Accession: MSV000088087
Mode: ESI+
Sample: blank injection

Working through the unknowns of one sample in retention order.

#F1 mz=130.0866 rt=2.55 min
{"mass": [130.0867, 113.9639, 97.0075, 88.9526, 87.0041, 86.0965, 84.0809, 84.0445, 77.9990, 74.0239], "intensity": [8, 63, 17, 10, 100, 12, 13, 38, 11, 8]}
Ion C6H12NO2+, likely [M+H]+ of C6H11NO2; structure open. Much of the strong signal is not assigned to this ion.

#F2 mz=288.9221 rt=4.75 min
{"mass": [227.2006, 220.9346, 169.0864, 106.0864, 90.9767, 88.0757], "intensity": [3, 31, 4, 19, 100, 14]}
Likely inorganic or metal-containing ion. Confidence 0.80.

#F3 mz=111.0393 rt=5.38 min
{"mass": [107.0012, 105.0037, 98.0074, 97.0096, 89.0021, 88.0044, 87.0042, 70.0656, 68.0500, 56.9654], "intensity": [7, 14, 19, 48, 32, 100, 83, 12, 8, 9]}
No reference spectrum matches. No formula scored well.

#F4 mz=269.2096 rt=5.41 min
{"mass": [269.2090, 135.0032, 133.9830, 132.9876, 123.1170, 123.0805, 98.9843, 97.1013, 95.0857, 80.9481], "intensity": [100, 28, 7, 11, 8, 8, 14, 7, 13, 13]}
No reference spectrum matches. No formula scored well. Low-mass fragments fit 123.1170 C9H15+, 123.0805 C8H11O+, 97.1013 C7H13+, 95.0857 C7H11+.

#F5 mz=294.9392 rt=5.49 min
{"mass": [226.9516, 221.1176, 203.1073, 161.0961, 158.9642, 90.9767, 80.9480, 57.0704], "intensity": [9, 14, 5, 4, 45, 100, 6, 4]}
Likely inorganic or metal-containing ion. Confidence 0.80.

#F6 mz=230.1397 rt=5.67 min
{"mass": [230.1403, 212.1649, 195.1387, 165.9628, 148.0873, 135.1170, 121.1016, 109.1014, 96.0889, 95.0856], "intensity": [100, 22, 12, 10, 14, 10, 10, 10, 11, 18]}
Ion formula probably C12H16N5+. The call may need more than this one scan.

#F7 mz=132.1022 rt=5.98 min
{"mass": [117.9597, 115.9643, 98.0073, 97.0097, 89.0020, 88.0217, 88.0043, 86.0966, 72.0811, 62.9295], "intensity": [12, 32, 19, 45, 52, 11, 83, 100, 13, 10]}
Ion C6H14NO2+, likely [M+H]+ of C6H13NO2; structure open. Much of the strong signal is not assigned to this ion.

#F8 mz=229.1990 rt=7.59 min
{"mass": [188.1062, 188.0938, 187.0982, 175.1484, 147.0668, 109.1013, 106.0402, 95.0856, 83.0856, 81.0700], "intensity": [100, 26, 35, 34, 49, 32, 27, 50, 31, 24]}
Ion formula probably C13H26NO2+. What was isolated is the M+1 isotope of that ion. Confidence 0.77.

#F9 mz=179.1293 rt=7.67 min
{"mass": [179.1294, 161.0822, 139.0981, 138.1029, 138.0858, 137.0826, 136.0872, 122.0715, 110.0714, 95.0604], "intensity": [12, 9, 8, 10, 9, 100, 7, 7, 6, 22], "ann": ["precursor", "", "C6H11N4+ loss of C3H4", "C7H12N3+ loss of C2H3N", "", "C6H9N4+ loss of C3H6", "C7H10N3+ loss of C2H5N", "C6H8N3+ loss of C3H7N", "C5H8N3+ loss of C4H7N", "C5H7N2+ loss of C4H8N2"]}
Ion C9H15N4+, likely [M+H]+ of C9H14N4; structure open. Confidence 0.71.

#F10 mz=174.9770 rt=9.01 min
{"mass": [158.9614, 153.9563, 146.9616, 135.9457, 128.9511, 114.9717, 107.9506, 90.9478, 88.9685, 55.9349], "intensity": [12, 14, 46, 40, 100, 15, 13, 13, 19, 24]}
Likely inorganic or metal-containing ion. Confidence 0.80.

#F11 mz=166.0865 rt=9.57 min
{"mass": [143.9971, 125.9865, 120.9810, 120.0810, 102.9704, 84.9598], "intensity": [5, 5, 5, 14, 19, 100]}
Ion formula C9H12NO2+; adduct and structure open. Much of the strong signal is not assigned to this ion.
